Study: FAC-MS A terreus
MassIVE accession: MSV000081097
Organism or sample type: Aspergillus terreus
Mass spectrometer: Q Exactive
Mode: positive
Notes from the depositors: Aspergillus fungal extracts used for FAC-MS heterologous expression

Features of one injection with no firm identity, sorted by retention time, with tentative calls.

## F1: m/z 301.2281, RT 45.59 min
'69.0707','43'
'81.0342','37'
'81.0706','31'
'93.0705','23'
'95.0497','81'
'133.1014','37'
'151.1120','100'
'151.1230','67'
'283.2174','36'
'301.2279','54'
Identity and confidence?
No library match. No formula scored well. Small ions: 151.1230 C9H15N2+, 151.1120 C10H15O+, 133.1014 C10H13+, 95.0497 C6H7O+, 93.0705 C7H9+.

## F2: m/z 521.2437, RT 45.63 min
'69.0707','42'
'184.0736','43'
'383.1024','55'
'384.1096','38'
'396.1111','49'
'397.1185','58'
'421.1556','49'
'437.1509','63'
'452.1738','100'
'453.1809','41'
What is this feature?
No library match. No formula scored well.

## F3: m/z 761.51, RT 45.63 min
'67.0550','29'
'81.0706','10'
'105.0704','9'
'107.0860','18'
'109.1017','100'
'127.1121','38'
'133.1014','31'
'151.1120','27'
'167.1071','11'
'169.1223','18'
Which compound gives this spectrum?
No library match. No formula scored well. Small ions: 169.1223 C10H17O2+, 151.1120 C10H15O+, 133.1014 C10H13+, 127.1121 C8H15O+, 109.1017 C8H13+.

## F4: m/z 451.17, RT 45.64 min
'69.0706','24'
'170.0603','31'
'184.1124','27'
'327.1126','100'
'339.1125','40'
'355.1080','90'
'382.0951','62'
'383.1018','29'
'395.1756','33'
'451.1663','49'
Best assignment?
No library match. No formula scored well.

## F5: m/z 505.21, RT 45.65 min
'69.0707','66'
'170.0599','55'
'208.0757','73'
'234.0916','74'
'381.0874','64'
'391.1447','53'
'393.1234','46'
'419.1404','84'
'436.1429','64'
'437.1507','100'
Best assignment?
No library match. No formula scored well.

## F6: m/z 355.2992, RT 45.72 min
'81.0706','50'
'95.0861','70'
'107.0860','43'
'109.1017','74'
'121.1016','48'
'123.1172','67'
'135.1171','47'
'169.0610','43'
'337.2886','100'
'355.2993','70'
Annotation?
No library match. No formula scored well. Small ions: 135.1171 C10H15+, 123.1172 C9H15+, 121.1016 C9H13+, 109.1017 C8H13+, 95.0861 C7H11+.

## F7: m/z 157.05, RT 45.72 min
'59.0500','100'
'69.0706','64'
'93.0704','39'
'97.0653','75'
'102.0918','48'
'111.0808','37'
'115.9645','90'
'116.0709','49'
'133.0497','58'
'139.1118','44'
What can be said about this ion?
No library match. No formula scored well. Small ions: 97.0653 C6H9O+.

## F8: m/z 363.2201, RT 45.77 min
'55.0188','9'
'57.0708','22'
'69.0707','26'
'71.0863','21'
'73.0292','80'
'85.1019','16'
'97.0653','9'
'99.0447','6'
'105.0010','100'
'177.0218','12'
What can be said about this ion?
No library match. No formula scored well. Small ions: 99.0447 C5H7O2+, 97.0653 C6H9O+.

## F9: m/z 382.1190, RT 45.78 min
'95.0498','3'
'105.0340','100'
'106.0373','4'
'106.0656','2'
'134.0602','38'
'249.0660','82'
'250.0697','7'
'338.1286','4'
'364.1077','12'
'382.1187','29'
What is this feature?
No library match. No formula scored well.

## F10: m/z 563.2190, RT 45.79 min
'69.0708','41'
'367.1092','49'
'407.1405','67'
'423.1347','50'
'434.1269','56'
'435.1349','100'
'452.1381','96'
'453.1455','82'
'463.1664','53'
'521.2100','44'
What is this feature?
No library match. No formula scored well.

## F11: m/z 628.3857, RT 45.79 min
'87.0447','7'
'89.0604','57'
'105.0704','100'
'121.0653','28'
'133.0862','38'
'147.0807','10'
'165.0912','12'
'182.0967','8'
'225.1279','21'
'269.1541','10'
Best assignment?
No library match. No formula scored well. Small ions: 133.0862 C6H13O3+, 121.0653 C8H9O+, 105.0704 C8H9+, 87.0447 C4H7O2+. Often a marker: 133.0862 (polyethylene glycol unit); isomers are possible.

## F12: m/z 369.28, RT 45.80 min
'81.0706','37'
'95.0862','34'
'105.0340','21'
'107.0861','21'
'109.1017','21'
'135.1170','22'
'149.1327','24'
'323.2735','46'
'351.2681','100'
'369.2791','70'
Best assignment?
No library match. No formula scored well. Small ions: 149.1327 C11H17+, 135.1170 C10H15+, 109.1017 C8H13+, 107.0861 C8H11+, 95.0862 C7H11+.

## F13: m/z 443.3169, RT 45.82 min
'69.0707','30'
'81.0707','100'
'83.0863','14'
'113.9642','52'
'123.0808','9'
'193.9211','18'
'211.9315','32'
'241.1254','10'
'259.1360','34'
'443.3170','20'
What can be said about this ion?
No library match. No formula scored well. Small ions: 123.0808 C8H11O+.

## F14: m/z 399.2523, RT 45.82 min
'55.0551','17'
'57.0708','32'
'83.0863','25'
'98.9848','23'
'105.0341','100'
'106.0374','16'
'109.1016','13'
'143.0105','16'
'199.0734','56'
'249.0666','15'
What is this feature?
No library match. No formula scored well. Small ions: 109.1016 C8H13+.

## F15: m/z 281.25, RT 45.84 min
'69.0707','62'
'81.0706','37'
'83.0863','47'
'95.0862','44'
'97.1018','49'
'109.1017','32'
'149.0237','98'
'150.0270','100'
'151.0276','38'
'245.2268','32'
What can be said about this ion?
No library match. No formula scored well. Small ions: 109.1017 C8H13+, 97.1018 C7H13+, 95.0862 C7H11+.
